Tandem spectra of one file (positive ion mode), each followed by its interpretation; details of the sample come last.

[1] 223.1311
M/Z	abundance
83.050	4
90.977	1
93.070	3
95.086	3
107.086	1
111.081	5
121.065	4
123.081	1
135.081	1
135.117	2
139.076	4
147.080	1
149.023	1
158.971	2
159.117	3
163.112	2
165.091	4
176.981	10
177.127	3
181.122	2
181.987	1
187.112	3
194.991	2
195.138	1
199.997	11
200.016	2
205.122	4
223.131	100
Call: By mass alone: 163.112 C11H15O+, 159.117 C12H15+, 135.117 C10H15+, 121.065 C8H9O+, 111.081 C7H11O+, 95.086 C7H11+, 83.050 C5H7O+. Observed at 4.1 min.

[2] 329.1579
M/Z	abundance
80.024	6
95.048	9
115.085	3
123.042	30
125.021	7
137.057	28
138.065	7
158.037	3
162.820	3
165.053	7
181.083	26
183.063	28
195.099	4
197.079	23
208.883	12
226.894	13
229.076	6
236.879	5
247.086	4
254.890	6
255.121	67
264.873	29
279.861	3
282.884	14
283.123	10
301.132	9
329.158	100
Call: C14H26NaO7+; most likely C14H26O7 as [M+Na]+. No structure assigned. (p = 0.78). Observed at 4.2 min.
Peak formulas, by exact mass: m/z 95.048 C4H8NaO+; m/z 123.042 C5H8NaO2+; m/z 125.021 C4H6NaO3+; m/z 137.057 C6H10NaO2+ (loss of C8H16O5); m/z 165.053 C7H10NaO3+ (loss of C7H16O4); m/z 181.083 C8H14NaO3+ (loss of C6H12O4); m/z 183.063 C7H12NaO4+ (loss of C7H14O3); m/z 195.099 C9H16NaO3+ (loss of C5H10O4); m/z 197.079 C8H14NaO4+ (loss of C6H12O3); m/z 255.121 C11H20NaO5+ (loss of C3H6O2); m/z 329.158 precursor

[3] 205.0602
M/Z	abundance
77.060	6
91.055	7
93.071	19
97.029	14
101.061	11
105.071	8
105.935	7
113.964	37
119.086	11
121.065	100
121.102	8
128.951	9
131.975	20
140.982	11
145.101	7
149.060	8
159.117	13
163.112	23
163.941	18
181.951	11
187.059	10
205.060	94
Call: Ion formula C6H15NaO4P+; adduct and structure open. This ion alone may not settle the call. Observed at 4.5 min.

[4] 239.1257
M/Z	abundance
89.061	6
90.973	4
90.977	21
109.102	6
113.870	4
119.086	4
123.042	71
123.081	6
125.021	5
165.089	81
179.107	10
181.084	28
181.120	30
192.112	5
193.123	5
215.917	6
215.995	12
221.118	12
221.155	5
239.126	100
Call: C11H20NaO4+; most likely C11H20O4 as [M+Na]+. No structure assigned. (p = 0.80). Observed at 4.6 min.
Peak formulas, by exact mass: m/z 89.061 C4H9O2+ (loss of C7H11NaO2); m/z 109.102 C8H13+ (loss of C3H7NaO4); m/z 119.086 C9H11+ (loss of C2H9NaO4); m/z 123.042 C5H8NaO2+ (loss of C6H12O2); m/z 123.081 C8H11O+ (loss of C3H9NaO3); m/z 125.021 C4H6NaO3+ (loss of C7H14O); m/z 165.089 C8H14NaO2+ (loss of C3H6O2); m/z 179.107 C11H15O2+ (loss of H5NaO2); m/z 181.084 C8H14NaO3+ (loss of C3H6O); m/z 181.120 C9H18NaO2+ (loss of C2H2O2); m/z 239.126 precursor

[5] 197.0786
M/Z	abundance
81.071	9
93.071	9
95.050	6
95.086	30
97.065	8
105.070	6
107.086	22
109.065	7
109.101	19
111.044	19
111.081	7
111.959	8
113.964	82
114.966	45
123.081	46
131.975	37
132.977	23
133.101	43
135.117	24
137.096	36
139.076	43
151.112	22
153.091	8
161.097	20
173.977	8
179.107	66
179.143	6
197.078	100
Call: Best ion formula, uncertain: C8H14NaO4+. A better scan would help confirm this. Some main peaks are unassigned, so the spectrum may be mixed. Observed at 4.7 min.

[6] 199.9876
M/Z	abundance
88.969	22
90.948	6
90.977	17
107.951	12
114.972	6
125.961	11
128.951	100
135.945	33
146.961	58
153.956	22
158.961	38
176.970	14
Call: Likely inorganic or metal-containing ion. (p = 0.80). Observed at 4.8 min.

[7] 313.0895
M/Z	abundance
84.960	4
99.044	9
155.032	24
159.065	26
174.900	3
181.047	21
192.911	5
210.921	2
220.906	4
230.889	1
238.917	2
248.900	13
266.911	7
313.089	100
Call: Mass differences fit C5H8O4 to 181.047. By mass alone: 99.044 C5H7O2+. Ranked ion formulas (unconfirmed): C12H18NaO8+, score 0.43. Observed at 5.0 min.

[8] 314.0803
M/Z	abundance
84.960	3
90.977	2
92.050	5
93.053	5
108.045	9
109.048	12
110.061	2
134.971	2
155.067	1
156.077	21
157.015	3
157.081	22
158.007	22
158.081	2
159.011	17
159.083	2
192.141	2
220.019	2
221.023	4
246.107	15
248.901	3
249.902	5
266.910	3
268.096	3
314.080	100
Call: By mass alone: 156.077 C6H10N3O2+, 110.061 C6H8NO+, 108.045 C6H6NO+, 92.050 C6H6N+. Observed at 5.2 min.

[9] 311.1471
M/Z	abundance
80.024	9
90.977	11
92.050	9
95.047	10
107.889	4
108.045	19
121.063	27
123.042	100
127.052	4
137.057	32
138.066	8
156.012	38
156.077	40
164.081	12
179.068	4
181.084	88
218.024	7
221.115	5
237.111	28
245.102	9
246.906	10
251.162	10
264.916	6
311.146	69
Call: Best ion formula, uncertain: C14H24NaO6+. The call may need more than this one scan. (p = 0.65). Observed at 5.4 min.
Peak formulas, by exact mass: m/z 95.047 C4H8NaO+; m/z 121.063 C6H10NaO+ (loss of C8H14O5); m/z 123.042 C5H8NaO2+ (loss of C9H16O4); m/z 137.057 C6H10NaO2+ (loss of C8H14O4); m/z 179.068 C8H12NaO3+ (loss of C6H12O3); m/z 181.084 C8H14NaO3+ (loss of C6H10O3); m/z 221.115 C11H18NaO3+ (loss of C3H6O3); m/z 237.111 C11H18NaO4+ (loss of C3H6O2); m/z 245.102 C11H17O6+ (loss of C3H7Na); m/z 311.146 precursor

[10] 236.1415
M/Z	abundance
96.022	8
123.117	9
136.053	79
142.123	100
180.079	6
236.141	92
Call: By mass alone: 142.123 C8H16NO+, 123.117 C9H15+. Observed at 5.4 min.

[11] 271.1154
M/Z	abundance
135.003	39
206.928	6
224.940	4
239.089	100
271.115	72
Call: Best ion formula, uncertain: C11H20NaO6+. (p = 0.85). Observed at 5.5 min.
Peak formulas, by exact mass: m/z 239.089 C10H16NaO5+ (loss of CH4O); m/z 271.115 precursor

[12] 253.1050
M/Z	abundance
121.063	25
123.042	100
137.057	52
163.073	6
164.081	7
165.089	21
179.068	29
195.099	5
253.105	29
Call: Best ion formula, uncertain: C11H18NaO5+. (p = 0.64). Observed at 5.5 min.
Peak formulas, by exact mass: m/z 121.063 C6H10NaO+ (loss of C5H8O4); m/z 123.042 C5H8NaO2+ (loss of C6H10O3); m/z 137.057 C6H10NaO2+ (loss of C5H8O3); m/z 163.073 C8H12NaO2+ (loss of C3H6O3); m/z 165.089 C8H14NaO2+ (loss of C3H4O3); m/z 179.068 C8H12NaO3+ (loss of C3H6O2); m/z 195.099 C9H16NaO3+ (loss of C2H2O2); m/z 253.105 precursor

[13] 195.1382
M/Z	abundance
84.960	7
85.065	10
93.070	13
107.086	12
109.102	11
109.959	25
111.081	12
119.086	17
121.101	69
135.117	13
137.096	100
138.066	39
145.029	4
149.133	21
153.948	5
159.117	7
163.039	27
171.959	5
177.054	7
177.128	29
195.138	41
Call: C12H19O2+; most likely C12H18O2 as [M+H]+. No structure assigned. (p = 0.83). Observed at 5.5 min.
Peak formulas, by exact mass: m/z 85.065 C5H9O+ (loss of C7H10O); m/z 93.070 C7H9+ (loss of C5H10O2); m/z 107.086 C8H11+ (loss of C4H8O2); m/z 109.102 C8H13+ (loss of C4H6O2); m/z 111.081 C7H11O+ (loss of C5H8O); m/z 119.086 C9H11+ (loss of C3H8O2); m/z 121.101 C9H13+ (loss of C3H6O2); m/z 135.117 C10H15+ (loss of C2H4O2); m/z 137.096 C9H13O+ (loss of C3H6O); m/z 149.133 C11H17+ (loss of CH2O2); m/z 159.117 C12H15+ (loss of 2 H2O); m/z 177.128 C12H17O+ (loss of H2O); m/z 195.138 precursor

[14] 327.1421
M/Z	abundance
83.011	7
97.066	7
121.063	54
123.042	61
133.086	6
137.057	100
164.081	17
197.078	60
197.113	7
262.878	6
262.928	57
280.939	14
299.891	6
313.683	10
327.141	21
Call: C14H24NaO7+; most likely C14H24O7 as [M+Na]+. No structure assigned. (p = 0.83). Observed at 6.0 min.
Peak formulas, by exact mass: m/z 83.011 C2H4NaO2+; m/z 97.066 C6H9O+; m/z 121.063 C6H10NaO+; m/z 123.042 C5H8NaO2+; m/z 133.086 C6H13O3+ (loss of C8H11NaO4); m/z 137.057 C6H10NaO2+ (loss of C8H14O5); m/z 197.078 C8H14NaO4+ (loss of C6H10O3); m/z 327.141 precursor

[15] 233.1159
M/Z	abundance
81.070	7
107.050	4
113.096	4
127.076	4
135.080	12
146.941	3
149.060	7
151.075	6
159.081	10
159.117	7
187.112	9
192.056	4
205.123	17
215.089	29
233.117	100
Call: Mass differences fit C2H2O3 to 159.117. By mass alone: 159.117 C12H15+, 135.080 C9H11O+, 127.076 C7H11O2+, 113.096 C7H13O+, 107.050 C7H7O+, 81.070 C6H9+. Observed at 6.1 min.

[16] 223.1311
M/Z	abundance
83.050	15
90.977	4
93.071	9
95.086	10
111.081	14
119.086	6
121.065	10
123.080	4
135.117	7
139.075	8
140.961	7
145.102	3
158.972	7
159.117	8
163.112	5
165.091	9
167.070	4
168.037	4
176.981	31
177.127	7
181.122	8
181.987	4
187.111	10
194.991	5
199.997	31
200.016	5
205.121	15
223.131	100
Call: Ion formula C11H20NaO3+; adduct and structure open. This ion alone may not settle the call. Observed at 6.1 min.

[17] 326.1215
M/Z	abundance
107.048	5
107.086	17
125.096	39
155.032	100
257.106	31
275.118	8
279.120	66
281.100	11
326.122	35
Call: C13H21NNaO7+; most likely C13H21NO7 as [M+Na]+. No structure assigned. (p = 0.83). Observed at 6.1 min.
Peak formulas, by exact mass: m/z 107.048 C5H8NaO+; m/z 107.086 C8H11+; m/z 125.096 C8H13O+; m/z 155.032 C5H8NaO4+ (loss of C8H13NO3); m/z 281.100 C12H18NaO6+ (loss of CH3NO); m/z 326.122 precursor

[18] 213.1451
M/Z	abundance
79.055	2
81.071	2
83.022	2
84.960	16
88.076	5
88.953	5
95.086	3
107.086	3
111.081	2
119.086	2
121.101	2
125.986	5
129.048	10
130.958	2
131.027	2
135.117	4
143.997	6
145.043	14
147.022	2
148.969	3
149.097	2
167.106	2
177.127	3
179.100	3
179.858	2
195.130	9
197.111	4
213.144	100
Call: Unassigned. Observed at 6.1 min.

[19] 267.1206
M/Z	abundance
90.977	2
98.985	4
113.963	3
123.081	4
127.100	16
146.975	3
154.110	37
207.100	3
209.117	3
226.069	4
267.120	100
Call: Best ion formula, uncertain: C12H20NaO5+. The call may need more than this one scan. Observed at 6.4 min.

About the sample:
Species: Mus musculus
Instrument: Q Exactive
Study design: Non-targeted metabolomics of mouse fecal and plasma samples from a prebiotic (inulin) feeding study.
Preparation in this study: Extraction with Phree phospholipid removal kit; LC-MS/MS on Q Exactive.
Sample metadata: treatment: inulin prebiotic; extract: Phree phospholipid removal kit
Project: Plasma and Fecal Samples
